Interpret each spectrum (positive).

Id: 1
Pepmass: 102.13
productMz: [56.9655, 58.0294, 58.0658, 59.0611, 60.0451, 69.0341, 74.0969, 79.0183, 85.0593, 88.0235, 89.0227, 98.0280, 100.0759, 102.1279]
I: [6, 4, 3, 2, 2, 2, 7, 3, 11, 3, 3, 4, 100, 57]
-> Fragments with one fitting formula: 74.0969 C4H12N+. No confident formula. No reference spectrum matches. It comes off at 3.6 min.

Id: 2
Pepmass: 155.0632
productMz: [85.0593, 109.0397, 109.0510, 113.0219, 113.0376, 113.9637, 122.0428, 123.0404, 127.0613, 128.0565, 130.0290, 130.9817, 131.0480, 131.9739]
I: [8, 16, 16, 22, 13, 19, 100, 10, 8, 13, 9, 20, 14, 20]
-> No confident formula. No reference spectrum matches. It comes off at 3.6 min.

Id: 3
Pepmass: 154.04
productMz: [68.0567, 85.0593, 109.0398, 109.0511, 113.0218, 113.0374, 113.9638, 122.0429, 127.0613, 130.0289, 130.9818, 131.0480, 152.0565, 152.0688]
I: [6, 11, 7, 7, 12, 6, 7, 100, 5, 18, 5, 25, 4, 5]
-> No confident formula. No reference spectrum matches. It comes off at 3.7 min.

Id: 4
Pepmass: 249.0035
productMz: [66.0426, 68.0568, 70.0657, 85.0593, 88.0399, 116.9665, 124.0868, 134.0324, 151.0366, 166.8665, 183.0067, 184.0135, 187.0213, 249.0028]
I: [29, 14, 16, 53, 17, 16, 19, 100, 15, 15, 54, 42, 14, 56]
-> Fragments with one fitting formula: 88.0399 C3H6NO2+. No confident formula. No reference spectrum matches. It comes off at 3.7 min.

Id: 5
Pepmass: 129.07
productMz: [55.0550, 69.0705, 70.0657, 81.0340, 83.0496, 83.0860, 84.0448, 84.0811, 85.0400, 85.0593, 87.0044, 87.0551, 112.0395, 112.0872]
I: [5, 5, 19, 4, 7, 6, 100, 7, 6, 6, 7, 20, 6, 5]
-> Fragments with one fitting formula: 55.0550 C4H7+. No confident formula. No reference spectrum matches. It comes off at 3.6 min.

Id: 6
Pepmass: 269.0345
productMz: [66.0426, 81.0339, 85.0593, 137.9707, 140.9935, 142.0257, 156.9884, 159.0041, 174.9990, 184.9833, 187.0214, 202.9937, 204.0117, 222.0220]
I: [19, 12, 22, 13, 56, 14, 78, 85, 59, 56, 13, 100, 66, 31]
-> Fragments with one fitting formula: 81.0339 C5H5O+. No confident formula. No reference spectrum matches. It comes off at 3.7 min.

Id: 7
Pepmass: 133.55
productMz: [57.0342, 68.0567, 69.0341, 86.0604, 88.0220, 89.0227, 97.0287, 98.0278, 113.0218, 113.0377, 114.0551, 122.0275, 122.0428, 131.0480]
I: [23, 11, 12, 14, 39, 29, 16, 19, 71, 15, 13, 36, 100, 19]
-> No confident formula. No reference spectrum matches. It comes off at 3.6 min.

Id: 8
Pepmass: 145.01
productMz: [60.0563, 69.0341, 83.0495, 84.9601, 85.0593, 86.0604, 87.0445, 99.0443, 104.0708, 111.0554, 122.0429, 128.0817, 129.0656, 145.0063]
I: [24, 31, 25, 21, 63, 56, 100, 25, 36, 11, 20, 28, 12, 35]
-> No confident formula. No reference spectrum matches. It comes off at 3.6 min.

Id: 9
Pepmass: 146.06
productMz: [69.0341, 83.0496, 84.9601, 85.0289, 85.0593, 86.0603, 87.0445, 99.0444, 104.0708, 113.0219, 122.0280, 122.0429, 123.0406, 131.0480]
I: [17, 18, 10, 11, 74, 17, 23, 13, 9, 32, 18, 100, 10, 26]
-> Fragments with one fitting formula: 83.0496 C5H7O+, 69.0341 C4H5O+. No confident formula. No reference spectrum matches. It comes off at 3.6 min.

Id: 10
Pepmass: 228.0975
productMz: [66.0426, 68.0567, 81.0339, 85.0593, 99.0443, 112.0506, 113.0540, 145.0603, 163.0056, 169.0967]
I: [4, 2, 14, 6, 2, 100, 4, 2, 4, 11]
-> Fragments with one fitting formula: 112.0506 C4H6N3O+, 81.0339 C5H5O+. No confident formula. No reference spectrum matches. It comes off at 3.7 min.

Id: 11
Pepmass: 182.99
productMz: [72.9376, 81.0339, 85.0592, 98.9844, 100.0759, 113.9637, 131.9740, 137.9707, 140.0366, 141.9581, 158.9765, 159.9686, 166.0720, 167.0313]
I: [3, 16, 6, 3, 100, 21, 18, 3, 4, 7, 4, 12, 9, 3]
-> Likely inorganic or metal-containing ion. It comes off at 3.6 min.

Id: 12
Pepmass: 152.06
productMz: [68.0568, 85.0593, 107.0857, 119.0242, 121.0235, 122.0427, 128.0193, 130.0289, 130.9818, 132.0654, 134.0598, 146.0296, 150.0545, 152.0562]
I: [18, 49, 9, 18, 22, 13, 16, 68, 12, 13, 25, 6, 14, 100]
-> No confident formula. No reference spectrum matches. It comes off at 3.7 min.

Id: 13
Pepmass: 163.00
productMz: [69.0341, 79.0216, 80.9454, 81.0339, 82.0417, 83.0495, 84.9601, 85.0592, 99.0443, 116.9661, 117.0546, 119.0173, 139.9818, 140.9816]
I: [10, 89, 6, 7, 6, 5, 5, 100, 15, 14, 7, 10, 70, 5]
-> No confident formula. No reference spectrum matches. It comes off at 3.6 min.

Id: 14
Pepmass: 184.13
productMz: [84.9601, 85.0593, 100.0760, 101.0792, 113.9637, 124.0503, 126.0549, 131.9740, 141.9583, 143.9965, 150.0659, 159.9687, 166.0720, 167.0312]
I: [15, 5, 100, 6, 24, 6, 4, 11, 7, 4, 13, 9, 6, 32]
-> No confident formula. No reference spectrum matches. It comes off at 3.6 min.

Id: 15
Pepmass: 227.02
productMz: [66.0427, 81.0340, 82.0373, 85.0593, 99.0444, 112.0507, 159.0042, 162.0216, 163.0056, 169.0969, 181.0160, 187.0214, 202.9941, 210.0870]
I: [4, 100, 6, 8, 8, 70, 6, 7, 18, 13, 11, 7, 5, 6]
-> Fragments with one fitting formula: 99.0444 C5H7O2+, 81.0340 C5H5O+. No confident formula. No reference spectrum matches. It comes off at 3.6 min.

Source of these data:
Source: Nostoc punctiforme
MS platform: Q Exactive
Preparation in this study: Colonies and surrounding agar extracted; analysed by UPLC-MS on a Q Exactive.
Sample: strain: ATCC 29133 (PCC 73102); genotype: wild type; extract: colony and surrounding agar; medium: BG110 agar (no nitrogen)
Project: Nostoc punctiforme ATCC 29133
